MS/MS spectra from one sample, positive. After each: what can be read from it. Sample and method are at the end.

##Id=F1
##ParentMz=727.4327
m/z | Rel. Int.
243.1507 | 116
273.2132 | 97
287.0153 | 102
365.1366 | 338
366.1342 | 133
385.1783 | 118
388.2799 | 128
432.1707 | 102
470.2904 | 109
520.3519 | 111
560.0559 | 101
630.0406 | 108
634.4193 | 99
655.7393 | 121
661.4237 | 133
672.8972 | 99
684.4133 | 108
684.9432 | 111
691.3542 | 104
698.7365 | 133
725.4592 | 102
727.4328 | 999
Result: No formula scored well. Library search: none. It comes off at 9.7 min.

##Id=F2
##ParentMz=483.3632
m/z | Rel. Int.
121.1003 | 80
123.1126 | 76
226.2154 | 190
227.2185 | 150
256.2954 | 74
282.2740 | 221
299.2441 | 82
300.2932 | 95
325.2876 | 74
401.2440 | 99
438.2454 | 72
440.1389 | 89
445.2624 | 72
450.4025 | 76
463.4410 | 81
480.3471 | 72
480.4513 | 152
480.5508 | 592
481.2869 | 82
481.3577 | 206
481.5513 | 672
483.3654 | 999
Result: No formula scored well. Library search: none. It comes off at 13.1 min.

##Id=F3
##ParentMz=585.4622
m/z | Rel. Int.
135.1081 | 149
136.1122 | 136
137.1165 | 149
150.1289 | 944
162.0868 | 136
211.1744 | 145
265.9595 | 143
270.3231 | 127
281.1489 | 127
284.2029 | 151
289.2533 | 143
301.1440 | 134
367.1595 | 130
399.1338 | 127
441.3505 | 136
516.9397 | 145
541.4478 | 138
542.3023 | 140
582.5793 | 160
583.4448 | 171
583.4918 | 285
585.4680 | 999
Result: By mass alone: 150.1289 C10H16N+. No formula scored well. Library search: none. It comes off at 14.0 min.

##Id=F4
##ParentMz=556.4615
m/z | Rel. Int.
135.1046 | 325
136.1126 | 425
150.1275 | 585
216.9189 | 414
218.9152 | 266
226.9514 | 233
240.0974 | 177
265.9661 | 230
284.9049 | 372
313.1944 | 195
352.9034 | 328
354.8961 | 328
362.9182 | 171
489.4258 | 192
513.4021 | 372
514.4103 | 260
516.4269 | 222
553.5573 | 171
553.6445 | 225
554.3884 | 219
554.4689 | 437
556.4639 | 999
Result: Neutral losses: C3H6 to 514.4103. By mass alone: 136.1126 C9H14N+. No formula scored well. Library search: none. It comes off at 14.4 min.

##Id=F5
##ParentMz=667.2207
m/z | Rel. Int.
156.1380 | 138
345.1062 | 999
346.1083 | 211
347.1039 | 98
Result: Formula candidates: C26H39N2O18+ (100% of fragment height). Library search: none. It comes off at 11.1 min.

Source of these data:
Source given for the study: mixed oral bacterial isolates
Acquired on: maXis
Sample metadata: material: biofilm extract
Data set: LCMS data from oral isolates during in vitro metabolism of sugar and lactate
